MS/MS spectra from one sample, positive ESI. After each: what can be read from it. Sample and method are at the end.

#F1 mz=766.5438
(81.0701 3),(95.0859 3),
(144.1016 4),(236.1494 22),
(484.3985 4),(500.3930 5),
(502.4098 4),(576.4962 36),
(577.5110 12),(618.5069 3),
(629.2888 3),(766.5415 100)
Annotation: [M+Na]+ of C41H77NO10; a weak lead is CCCCCC=CCCCCCCCCCC(O)C(COC1OC(C(=O)O)C(O)C(O)C1O)NC(=O)C(O)CCCCCCCCCCCCCC or something close to it. This ion alone may not settle the call. Estimated probability 0.51. Observed at 554 s.

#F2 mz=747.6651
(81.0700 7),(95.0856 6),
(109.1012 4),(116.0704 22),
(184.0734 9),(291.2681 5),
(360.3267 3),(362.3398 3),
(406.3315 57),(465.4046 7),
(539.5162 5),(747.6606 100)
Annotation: Fragments with one fitting formula: 116.0704 C5H10NO2+, 109.1012 C8H13+, 95.0856 C7H11+, 81.0700 C6H9+. Observed at 554 s.

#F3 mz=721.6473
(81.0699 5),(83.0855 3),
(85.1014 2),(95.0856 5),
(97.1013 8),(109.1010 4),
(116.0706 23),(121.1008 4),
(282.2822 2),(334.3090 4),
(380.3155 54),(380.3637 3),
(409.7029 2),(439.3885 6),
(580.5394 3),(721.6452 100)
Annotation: Fragments with one fitting formula: 121.1008 C9H13+, 116.0706 C5H10NO2+, 109.1010 C8H13+, 97.1013 C7H13+, 95.0856 C7H11+, 83.0855 C6H11+, 81.0699 C6H9+. Observed at 554 s.

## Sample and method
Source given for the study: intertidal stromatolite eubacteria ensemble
Instrument: Q Exactive
Study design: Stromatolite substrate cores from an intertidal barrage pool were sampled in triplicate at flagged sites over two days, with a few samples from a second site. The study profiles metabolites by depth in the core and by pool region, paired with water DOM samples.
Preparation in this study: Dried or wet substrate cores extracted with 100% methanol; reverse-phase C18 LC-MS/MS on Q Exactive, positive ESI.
Time: day 2
Method: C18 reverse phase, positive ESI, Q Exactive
Core depth: middle
Material: stromatolite substrate core
Extract: methanol (100%)
Setting: Lower of pool
Project: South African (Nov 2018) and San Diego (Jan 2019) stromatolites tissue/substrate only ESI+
